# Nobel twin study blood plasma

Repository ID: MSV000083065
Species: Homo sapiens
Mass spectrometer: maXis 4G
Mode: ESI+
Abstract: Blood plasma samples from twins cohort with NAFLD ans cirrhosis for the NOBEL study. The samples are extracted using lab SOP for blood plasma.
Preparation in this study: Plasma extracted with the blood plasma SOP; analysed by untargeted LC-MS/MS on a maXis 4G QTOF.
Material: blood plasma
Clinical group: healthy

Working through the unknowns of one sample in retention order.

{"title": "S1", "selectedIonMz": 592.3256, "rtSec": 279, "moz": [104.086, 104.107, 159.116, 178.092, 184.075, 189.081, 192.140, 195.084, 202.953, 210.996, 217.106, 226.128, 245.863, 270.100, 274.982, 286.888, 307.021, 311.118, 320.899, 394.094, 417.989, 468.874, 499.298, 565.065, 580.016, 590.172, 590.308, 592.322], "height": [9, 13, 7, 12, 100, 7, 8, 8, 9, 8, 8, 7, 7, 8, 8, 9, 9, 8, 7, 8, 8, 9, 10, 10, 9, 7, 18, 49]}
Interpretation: Ion formula probably C28H51NO10P+. A better scan would help confirm this.

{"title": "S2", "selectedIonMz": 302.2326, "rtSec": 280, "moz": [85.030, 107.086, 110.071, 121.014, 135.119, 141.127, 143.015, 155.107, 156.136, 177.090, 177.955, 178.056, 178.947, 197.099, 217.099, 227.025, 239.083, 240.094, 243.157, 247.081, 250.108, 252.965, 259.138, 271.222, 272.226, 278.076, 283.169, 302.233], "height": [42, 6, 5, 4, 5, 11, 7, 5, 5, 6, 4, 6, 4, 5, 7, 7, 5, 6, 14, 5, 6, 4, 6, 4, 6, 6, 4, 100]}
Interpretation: Ion formula C16H32NO4+; adduct and structure open. A better scan would help confirm this.

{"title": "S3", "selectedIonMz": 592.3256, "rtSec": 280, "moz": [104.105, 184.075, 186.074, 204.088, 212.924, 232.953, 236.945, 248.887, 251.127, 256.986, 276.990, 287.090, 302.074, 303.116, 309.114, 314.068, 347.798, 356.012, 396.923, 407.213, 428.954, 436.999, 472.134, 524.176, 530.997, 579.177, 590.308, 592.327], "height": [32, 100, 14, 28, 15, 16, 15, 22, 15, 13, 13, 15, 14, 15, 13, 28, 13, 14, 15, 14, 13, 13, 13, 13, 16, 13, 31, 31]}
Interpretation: Ion formula probably C28H51NO10P+. A better scan would help confirm this.

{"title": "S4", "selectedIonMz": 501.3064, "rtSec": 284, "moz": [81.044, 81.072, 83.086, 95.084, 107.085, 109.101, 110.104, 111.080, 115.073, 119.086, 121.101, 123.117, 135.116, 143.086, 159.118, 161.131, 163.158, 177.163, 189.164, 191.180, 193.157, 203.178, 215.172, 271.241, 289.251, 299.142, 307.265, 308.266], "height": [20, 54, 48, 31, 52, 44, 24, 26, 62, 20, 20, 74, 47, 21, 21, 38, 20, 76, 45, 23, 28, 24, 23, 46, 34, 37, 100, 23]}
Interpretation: Ion formula probably C26H45O9+.

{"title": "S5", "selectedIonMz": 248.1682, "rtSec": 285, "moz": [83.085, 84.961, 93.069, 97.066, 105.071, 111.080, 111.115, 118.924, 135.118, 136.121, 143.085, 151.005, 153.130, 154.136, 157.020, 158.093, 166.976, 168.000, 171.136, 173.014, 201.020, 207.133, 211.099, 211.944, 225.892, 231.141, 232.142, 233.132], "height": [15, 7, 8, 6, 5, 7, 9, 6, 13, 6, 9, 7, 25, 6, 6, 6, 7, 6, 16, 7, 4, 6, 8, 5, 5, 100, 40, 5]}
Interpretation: Ion formula probably C12H26NO2S+. A better scan would help confirm this.
Fragment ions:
  m/z 231.141 C12H23O2S+ (loss of NH3)
  m/z 135.118 C10H15+ (loss of C2H11NO2S)
  m/z 111.080 C7H11O+ (loss of C5H15NOS)
  m/z 83.085 C6H11+ (loss of C6H15NO2S)

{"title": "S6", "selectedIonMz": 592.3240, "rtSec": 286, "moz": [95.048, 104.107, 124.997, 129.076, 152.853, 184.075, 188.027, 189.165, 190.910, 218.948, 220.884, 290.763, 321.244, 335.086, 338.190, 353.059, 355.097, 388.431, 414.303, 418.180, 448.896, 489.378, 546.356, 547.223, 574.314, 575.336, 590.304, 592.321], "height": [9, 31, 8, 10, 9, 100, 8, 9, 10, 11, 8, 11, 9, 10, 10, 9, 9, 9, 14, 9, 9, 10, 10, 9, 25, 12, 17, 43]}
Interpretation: Likely formula C28H50NO10P ([M+H]+, ion C28H51NO10P+).

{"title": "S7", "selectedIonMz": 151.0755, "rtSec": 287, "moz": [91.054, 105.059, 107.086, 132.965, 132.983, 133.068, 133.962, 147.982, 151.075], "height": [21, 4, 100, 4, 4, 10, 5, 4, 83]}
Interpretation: Likely formula C9H10O2 ([M+H]+, ion C9H11O2+). A better scan would help confirm this.
Fragment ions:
  m/z 151.075 C9H11O2+ (precursor)
  m/z 107.086 C8H11+ (loss of CO2)
  m/z 91.054 C7H7+ (loss of C2H4O2)
Structure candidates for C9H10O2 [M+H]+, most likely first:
  3,4-Dimethylbenzoic acid, Cc1ccc(C(=O)O)cc1C, p=9%
  3,5-dimethylbenzoic acid, Cc1cc(C)cc(C(=O)O)c1, p=6%
  other, p=85%

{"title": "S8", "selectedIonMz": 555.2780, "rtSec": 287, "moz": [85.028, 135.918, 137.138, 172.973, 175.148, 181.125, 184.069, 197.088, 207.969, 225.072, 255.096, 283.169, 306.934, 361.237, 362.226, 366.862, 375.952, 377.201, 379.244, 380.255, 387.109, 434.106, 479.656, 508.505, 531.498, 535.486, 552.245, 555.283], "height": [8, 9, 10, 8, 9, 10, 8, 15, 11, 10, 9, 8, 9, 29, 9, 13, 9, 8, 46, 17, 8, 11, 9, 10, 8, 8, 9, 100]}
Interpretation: Low-mass fragments fit 85.028 C4H5O2+.

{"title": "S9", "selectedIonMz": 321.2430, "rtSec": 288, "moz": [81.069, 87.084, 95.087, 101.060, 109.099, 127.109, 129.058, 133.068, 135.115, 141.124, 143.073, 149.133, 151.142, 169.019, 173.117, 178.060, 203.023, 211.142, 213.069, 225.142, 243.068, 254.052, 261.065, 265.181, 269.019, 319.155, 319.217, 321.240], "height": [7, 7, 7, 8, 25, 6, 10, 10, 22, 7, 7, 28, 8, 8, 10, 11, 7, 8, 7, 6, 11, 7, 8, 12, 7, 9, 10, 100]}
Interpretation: Mass differences fit C4H8 to 265.181. Low-mass fragments fit 173.117 C9H17O3+, 149.133 C11H17+, 101.060 C5H9O2+.

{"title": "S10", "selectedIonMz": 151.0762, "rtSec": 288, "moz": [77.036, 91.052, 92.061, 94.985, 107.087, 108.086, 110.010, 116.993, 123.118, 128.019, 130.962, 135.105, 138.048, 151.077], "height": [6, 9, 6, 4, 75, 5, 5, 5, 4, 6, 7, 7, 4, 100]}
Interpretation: Mass differences fit CO2 to 107.087.

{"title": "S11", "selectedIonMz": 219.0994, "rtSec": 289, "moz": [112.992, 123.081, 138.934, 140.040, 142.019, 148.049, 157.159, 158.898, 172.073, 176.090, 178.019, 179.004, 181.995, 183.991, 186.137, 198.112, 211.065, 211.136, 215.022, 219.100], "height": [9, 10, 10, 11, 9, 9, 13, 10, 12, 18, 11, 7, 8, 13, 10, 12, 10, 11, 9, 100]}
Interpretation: Ion formula C11H16NaO3+; adduct and structure open. This ion alone may not settle the call.

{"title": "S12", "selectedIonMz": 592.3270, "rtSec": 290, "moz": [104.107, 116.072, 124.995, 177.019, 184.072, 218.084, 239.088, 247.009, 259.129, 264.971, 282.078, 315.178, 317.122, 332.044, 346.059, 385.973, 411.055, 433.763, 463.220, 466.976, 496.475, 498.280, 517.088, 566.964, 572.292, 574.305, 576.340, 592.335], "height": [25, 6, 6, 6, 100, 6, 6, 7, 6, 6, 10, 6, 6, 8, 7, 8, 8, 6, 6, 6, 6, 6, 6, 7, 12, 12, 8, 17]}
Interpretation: Ion formula probably C28H51NO10P+. A better scan would help confirm this.

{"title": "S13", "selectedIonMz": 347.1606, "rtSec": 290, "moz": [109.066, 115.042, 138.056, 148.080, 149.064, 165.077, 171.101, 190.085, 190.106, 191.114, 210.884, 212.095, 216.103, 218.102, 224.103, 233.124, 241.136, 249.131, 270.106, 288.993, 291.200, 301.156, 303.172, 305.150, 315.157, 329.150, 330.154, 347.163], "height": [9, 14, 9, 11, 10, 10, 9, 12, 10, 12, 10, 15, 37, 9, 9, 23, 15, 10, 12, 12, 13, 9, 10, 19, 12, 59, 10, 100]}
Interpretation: Mass differences fit H2O to 329.150, C2H2O to 305.150, CH2O2 to 301.156.

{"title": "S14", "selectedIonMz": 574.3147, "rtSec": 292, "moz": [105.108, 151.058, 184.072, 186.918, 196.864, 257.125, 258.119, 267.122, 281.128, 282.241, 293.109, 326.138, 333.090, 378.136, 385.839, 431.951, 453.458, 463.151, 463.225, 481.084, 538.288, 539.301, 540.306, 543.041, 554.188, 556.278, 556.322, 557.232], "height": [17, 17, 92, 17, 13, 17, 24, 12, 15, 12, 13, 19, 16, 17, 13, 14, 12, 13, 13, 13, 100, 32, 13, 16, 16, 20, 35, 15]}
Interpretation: Ion formula probably C28H49NO9P+. A better scan would help confirm this.

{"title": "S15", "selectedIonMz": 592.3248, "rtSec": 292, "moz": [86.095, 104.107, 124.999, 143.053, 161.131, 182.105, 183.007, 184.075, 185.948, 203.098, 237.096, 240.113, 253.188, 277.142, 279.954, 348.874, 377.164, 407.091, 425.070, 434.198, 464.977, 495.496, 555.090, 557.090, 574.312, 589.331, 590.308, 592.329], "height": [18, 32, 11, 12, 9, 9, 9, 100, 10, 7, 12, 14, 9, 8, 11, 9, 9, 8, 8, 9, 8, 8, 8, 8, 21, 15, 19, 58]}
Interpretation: Likely formula C28H50NO10P ([M+H]+, ion C28H51NO10P+).

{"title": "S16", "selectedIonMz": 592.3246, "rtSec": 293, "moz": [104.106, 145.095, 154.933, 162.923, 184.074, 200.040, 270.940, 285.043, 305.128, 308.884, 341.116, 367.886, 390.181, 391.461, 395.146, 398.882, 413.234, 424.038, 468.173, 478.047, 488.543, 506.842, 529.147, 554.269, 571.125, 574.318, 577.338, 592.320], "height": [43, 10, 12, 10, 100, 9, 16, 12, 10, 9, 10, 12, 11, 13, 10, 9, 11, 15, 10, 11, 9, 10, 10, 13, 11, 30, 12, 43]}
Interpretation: Likely formula C28H50NO10P ([M+H]+, ion C28H51NO10P+).

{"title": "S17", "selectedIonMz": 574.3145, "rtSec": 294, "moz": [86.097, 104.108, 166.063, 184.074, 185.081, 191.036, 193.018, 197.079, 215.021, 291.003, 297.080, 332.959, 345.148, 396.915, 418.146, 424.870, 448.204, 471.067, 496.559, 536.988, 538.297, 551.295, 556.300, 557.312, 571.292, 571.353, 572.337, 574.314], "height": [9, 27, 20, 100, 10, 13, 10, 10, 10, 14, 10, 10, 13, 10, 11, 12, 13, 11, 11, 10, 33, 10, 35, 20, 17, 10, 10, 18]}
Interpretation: Ion formula probably C28H49NO9P+.

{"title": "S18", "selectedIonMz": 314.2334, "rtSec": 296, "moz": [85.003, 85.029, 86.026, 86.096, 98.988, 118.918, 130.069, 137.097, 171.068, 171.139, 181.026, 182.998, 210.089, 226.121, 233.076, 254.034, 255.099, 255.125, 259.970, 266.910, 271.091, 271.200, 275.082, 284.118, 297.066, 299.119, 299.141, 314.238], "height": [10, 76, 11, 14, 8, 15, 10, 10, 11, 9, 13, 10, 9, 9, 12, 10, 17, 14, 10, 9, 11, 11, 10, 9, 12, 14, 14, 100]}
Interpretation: Low-mass fragments fit 171.139 C10H19O2+, 86.096 C5H12N+, 85.029 C4H5O2+. Often a marker: 86.096 (leucine or isoleucine immonium); isomers are possible.

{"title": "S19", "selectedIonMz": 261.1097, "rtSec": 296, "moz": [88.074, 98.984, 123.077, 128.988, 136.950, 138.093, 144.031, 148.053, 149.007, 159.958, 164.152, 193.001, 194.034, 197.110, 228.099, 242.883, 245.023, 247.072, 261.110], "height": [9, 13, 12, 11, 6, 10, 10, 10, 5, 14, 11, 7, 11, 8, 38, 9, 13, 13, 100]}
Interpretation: Ion formula probably C13H18NaO4+. A better scan would help confirm this.
